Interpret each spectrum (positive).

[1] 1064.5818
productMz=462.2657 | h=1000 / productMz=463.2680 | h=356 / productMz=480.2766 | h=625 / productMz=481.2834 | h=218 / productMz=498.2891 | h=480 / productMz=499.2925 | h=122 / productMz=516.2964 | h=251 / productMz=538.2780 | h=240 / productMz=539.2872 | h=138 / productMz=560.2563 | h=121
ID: Best ion formula, uncertain: C54H91NNaO14S2+. Another ion of the same compound would help confirm this. Eluted at 4.4 min.

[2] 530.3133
productMz=126.0285 | h=164 / productMz=156.0363 | h=1000 / productMz=201.1655 | h=204 / productMz=215.1817 | h=187 | ann=C13H27S+ / productMz=238.0781 | h=165 / productMz=339.2685 | h=278 / productMz=351.2691 | h=152 / productMz=462.2699 | h=152 | ann=C26H40NO4S+ / productMz=476.2830 | h=186 | ann=C27H42NO4S+ / productMz=494.2939 | h=499 | ann=C27H44NO5S+
ID: Likely formula C27H47NO7S ([M+H]+, ion C27H48NO7S+). Eluted at 4.5 min.
Structure candidates for C27H47NO7S [M+H]+, most likely first: CC(CCC(=O)NC(CO)CS(=O)(=O)O)C1CCC2C3CCC4CC(O)CCC4(C)C3CC(O)C12C 0.13; CC(CCC(=O)NC(CO)CS(=O)(=O)O)C1CCC2C3C(O)CC4CC(O)CCC4(C)C3CCC12C (in silico) 0.10; CC(CCC(=O)NCC(O)CS(=O)(=O)O)C1CCC2C3C(O)CC4CC(O)CCC4(C)C3CCC12C (in silico) 0.04; not listed 0.73

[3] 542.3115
productMz=126.0169 | h=233 | ann=C5H4NO3+ / productMz=213.1688 | h=225 | ann=C13H25S+ / productMz=234.0780 | h=438 / productMz=253.1963 | h=1000 / productMz=254.2043 | h=485 / productMz=271.2103 | h=411 | ann=C16H31OS+ / productMz=307.2438 | h=454 / productMz=337.2511 | h=208 / productMz=488.2802 | h=541 | ann=C28H42NO4S+ / productMz=539.2543 | h=495
ID: Best ion formula, uncertain: C28H48NO7S+. Eluted at 4.6 min.
Structure candidates for C28H47NO7S [M+H]+, most likely first: CC(CCC(=O)NC1(CS(=O)(=O)O)CC1)C1CCC2C3C(O)CC4CC(O)CCC4(C)C3CC(O)C12C 0.05; CC(CCC(=O)NCCS(=O)(=O)O)C1CCC23C(C)OC4CC5CC(O)CCC5(C)C(CC(O)C12C)C43 0.05; CC1(CCC(=O)NCCS(=O)(=O)O)CCCC23C(O)CC4C(C(O)CC5CC(O)CCC54C)C2CCC13 0.04; not listed 0.86

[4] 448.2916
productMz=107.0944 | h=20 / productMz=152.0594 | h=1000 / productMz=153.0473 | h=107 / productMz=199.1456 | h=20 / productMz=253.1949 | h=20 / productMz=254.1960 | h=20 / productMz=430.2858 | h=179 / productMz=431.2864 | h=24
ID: Likely formula C23H37N5O4 ([M+H]+, ion C23H38N5O4+). Eluted at 4.9 min.
Structure candidates for C23H37N5O4 [M+H]+, most likely first: O=C(O)CCCCCCCCCCCCCCCCC(=O)Nc1nc2[nH]cnc2c(=O)[nH]1 (in silico) 0.18; not listed 0.82

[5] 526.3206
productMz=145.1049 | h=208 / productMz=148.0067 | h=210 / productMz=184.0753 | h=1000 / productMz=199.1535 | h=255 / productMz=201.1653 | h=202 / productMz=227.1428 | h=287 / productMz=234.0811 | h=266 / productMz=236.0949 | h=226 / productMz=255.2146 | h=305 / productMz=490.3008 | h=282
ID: Formula candidates: C28H48NO6S+ 0.34. Neutral losses: 2 H2O to 490.3008. Eluted at 5.1 min.

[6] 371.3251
productMz=99.1240 | h=24 / productMz=116.0724 | h=24 / productMz=145.0414 | h=20 / productMz=184.0776 | h=69 / productMz=211.2016 | h=32 / productMz=268.2068 | h=51 / productMz=268.2644 | h=1000 | ann=C17H34NO+ / productMz=269.2701 | h=126 / productMz=283.2797 | h=23 / productMz=356.2244 | h=35
ID: Best ion formula, uncertain: C21H43N2O3+. A better scan would help confirm this. Eluted at 5.3 min.

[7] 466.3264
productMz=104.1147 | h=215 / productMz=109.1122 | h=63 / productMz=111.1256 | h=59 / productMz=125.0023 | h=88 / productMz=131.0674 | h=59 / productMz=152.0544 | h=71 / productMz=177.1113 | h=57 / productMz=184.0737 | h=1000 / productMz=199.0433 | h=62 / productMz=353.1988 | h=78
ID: A weak lead: LPC O-15:1, C23H48NO6P, [M+H]+. A better scan would help confirm this. Eluted at 5.5 min.

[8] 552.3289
productMz=98.9900 | h=61 / productMz=111.1156 | h=47 | ann=C8H15+ / productMz=155.0145 | h=183 / productMz=173.0250 | h=173 / productMz=184.0758 | h=318 | ann=C12H10NO+ / productMz=293.2817 | h=125 | ann=C20H37O+ / productMz=367.3181 | h=1000 | ann=C23H43O3+ / productMz=368.3232 | h=263 / productMz=380.3153 | h=137 | ann=C23H42NO3+ / productMz=381.3122 | h=51 | ann=C20H46O4P+
ID: A weak lead: LPS 20:1, C26H50NO9P, [M+H]+. Eluted at 6.6 min.

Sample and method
Source given for the study: animalia
Acquired on: maXis
Preparation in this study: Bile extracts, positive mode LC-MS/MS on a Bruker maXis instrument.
Method: positive mode LC-MS/MS, maXis
Material: bile
Data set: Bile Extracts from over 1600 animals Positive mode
Keywords: Bile Acids, Animals, Bile Salts
MassIVE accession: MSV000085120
